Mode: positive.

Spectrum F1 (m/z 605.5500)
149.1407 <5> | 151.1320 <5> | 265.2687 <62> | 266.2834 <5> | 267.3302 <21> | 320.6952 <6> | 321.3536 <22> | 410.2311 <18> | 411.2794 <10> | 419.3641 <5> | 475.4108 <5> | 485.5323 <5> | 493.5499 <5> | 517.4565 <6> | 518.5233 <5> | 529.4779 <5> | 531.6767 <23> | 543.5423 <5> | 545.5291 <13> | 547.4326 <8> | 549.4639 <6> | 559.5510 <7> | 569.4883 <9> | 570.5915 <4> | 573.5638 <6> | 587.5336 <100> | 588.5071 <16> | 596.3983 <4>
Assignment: Best ion formula, uncertain: C39H73O4+. Eluted at 2056 s.

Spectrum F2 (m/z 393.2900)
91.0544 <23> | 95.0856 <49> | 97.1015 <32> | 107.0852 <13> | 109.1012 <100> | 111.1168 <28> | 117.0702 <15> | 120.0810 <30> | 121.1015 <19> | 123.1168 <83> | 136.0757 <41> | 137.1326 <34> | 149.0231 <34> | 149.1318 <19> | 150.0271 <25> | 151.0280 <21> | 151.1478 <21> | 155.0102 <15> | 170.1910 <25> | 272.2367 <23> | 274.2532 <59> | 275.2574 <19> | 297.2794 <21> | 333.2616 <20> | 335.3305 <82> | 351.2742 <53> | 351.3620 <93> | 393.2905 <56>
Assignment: By mass alone: 170.1910 C11H24N+, 151.1478 C11H19+, 149.1318 C11H17+, 137.1326 C10H17+, 123.1168 C9H15+, 121.1015 C9H13+, 120.0810 C8H10N+, 117.0702 C9H9+, 111.1168 C8H15+, 109.1012 C8H13+, 107.0852 C8H11+, 97.1015 C7H13+, 95.0856 C7H11+, 91.0544 C7H7+. Commonly read as 120.0810 (phenylalanine immonium), 91.0544 (benzyl or tropylium), though other structures fit. Eluted at 2108 s.

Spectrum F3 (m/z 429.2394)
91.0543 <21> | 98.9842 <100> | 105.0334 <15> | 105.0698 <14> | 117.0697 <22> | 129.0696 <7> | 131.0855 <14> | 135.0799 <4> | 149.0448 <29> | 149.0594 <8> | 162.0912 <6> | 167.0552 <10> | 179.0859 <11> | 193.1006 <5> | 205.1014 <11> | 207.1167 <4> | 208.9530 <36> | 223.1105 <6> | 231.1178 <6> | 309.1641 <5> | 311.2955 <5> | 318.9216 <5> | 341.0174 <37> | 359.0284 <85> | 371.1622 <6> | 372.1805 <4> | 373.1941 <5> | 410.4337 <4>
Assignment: Reads as siloxane background ion. Confidence 0.95. Eluted at 2131 s.

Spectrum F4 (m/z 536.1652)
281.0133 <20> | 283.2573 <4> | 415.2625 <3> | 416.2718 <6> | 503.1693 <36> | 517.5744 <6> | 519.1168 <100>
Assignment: Reads as siloxane background ion. A better scan would help confirm this. Confidence 0.93. Eluted at 2123 s.

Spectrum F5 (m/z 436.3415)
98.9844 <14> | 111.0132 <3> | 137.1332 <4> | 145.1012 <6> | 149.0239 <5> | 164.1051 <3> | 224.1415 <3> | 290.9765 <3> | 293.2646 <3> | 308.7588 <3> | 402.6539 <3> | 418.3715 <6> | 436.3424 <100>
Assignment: Ion formula C26H46NO4+; adduct and structure open. A better scan would help confirm this. Eluted at 2113 s.

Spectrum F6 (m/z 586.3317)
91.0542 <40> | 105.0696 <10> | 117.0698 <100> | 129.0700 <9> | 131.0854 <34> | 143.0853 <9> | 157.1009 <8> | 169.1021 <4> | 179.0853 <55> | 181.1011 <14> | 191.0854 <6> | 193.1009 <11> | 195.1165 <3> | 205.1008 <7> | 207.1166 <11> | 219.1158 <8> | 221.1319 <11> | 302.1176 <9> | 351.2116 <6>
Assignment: By mass alone: 157.1009 C12H13+, 143.0853 C11H11+, 131.0854 C10H11+, 129.0700 C10H9+, 117.0698 C9H9+, 105.0696 C8H9+, 91.0542 C7H7+. Commonly read as 91.0542 (benzyl or tropylium), though other structures fit. Ranked ion formulas (unconfirmed): C40H44NO3+, score 0.16. Eluted at 2142 s.

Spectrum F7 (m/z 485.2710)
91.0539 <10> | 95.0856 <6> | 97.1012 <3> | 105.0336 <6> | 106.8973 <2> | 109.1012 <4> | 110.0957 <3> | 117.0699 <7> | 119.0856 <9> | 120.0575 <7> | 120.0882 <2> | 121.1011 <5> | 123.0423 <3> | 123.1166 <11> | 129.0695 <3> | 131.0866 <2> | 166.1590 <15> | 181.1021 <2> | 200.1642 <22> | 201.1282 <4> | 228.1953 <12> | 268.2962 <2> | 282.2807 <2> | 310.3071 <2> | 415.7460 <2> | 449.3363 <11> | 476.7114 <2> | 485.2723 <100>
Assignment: By mass alone: 166.1590 C11H20N+, 129.0695 C10H9+, 123.1166 C9H15+, 121.1011 C9H13+, 119.0856 C9H11+, 117.0699 C9H9+, 110.0957 C7H12N+, 109.1012 C8H13+, 97.1012 C7H13+, 95.0856 C7H11+, 91.0539 C7H7+. Commonly read as 91.0539 (benzyl or tropylium), though other structures fit. Eluted at 2045 s.

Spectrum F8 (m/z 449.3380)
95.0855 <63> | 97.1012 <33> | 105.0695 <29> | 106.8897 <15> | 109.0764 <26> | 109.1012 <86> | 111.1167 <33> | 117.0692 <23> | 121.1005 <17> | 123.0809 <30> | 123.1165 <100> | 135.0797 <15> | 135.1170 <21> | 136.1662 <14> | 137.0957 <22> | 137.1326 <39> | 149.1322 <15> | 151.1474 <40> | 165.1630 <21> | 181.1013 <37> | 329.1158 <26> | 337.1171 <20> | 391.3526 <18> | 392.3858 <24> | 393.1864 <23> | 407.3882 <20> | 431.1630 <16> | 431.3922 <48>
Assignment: By mass alone: 165.1630 C12H21+, 151.1474 C11H19+, 149.1322 C11H17+, 137.1326 C10H17+, 135.1170 C10H15+, 123.1165 C9H15+, 123.0809 C8H11O+, 121.1005 C9H13+, 117.0692 C9H9+, 111.1167 C8H15+, 109.1012 C8H13+, 109.0764 C6H9N2+, 105.0695 C8H9+, 97.1012 C7H13+, 95.0855 C7H11+. Ranked ion formulas (unconfirmed): C26H45N2O4+, score 0.25. Eluted at 2085 s.

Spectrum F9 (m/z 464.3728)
91.0541 <41> C7H7+ | 95.0855 <41> C7H11+ | 102.9844 <20> | 104.9737 <19> | 105.0337 <25> C7H5O+ | 109.1012 <50> C8H13+ | 111.1165 <30> C8H15+ | 117.0694 <41> C9H9+ | 123.0791 <23> | 123.1168 <48> C9H15+ | 124.1201 <21> | 132.0796 <26> | 147.0642 <20> C6H11O4+ | 162.1601 <22> | 168.9810 <18> | 171.1376 <100> C10H19O2+ | 227.2525 <22> | 246.0927 <25> | 292.2999 <81> C20H38N+ | 310.3075 <29> | 379.2627 <35> | 406.8245 <18> | 436.3200 <76> | 446.4026 <46> | 447.0453 <20>
Assignment: Best ion formula, uncertain: C28H50NO4+. Confidence 0.82. Eluted at 2129 s.

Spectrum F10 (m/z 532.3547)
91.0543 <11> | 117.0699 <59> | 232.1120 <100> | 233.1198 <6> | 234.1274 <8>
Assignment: By mass alone: 117.0699 C9H9+, 91.0543 C7H7+. Ranked ion formulas (unconfirmed): C31H51NO4P+, score 0.25. Eluted at 2081 s.

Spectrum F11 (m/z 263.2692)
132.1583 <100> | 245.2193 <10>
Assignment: Best ion formula, uncertain: C14H35N2O2+. A better scan would help confirm this. Some main peaks are unassigned, so the spectrum may be mixed. Eluted at 2045 s.

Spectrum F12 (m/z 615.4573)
100.1121 <100> C6H14N+ | 117.0696 <13> C9H9+ | 133.0855 <14> | 140.1435 <39> C9H18N+ | 181.0824 <15> C5H13N2O5+ | 210.8177 <9> | 216.9389 <9> | 339.3955 <9> | 358.0692 <13> | 398.6894 <11> | 453.0157 <8> | 458.2173 <9> | 476.1456 <9> | 476.4045 <23> | 502.4140 <24> C31H54N2O3+• | 503.4169 <19> | 595.8480 <9>
Assignment: Probably HexCer 27:3;O2, C33H59NO8, as [M+NH4]+. A better scan would help confirm this. Confidence 0.70. Eluted at 2077 s.

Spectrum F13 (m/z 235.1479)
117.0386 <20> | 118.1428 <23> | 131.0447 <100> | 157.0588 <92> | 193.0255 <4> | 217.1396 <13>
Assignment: Ion formula C18H19+; adduct and structure open. A better scan would help confirm this. Some main peaks are unassigned, so the spectrum may be mixed. Eluted at 2117 s.

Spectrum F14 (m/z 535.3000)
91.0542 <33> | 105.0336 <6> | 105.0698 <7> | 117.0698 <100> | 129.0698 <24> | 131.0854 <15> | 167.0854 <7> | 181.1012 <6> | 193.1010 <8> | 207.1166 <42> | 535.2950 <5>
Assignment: By mass alone: 131.0854 C10H11+, 129.0698 C10H9+, 117.0698 C9H9+, 105.0698 C8H9+, 91.0542 C7H7+. Commonly read as 91.0542 (benzyl or tropylium), though other structures fit. Ranked ion formulas (unconfirmed): C28H43N2O8+, score 0.21; C40H39O+, score 0.10. Eluted at 2146 s.

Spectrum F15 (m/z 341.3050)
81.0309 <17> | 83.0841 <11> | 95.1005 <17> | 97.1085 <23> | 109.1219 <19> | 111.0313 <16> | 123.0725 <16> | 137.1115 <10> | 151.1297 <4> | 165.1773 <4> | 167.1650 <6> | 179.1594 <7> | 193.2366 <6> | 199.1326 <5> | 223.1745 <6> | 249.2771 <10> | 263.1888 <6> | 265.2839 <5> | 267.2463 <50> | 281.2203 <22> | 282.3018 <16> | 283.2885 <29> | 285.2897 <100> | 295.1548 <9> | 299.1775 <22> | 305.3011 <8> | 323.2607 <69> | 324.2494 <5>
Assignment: Ion formula C21H41O3+; adduct and structure open. A better scan would help confirm this. Some main peaks are unassigned, so the spectrum may be mixed. Eluted at 2064 s.

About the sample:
Species: Homo sapiens
MS platform: LTQ Orbitrap Velos
Run details: method: lipidomics, positive mode, LC-MS/MS, LTQ Orbitrap Velos; time: 12 h; extract: MPLEx chloroform/methanol, lipid phase; material: primary human airway epithelial cells; treatment: icMERS-CoV infection
Study: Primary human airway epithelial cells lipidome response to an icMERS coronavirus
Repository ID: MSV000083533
